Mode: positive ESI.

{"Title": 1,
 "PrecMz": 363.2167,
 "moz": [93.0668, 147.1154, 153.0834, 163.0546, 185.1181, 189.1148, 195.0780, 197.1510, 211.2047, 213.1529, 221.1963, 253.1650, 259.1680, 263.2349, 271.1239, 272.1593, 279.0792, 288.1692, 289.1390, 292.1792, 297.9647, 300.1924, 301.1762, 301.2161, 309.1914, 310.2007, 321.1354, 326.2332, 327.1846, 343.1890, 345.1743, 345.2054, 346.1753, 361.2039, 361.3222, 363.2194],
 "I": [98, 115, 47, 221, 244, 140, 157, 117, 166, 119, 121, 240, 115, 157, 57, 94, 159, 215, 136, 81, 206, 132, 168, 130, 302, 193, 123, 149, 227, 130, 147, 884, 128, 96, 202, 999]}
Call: Best ion formula, uncertain: C21H31O5+. It comes off at 4.0 min.

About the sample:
Sample origin: Homo sapiens
Mass spectrometer: maXis
Study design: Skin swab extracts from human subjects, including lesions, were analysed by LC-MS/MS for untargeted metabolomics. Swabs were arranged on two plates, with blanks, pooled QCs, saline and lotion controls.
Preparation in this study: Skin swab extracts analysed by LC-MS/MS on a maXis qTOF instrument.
Sample: material: skin swab extract
Title: skin swabs
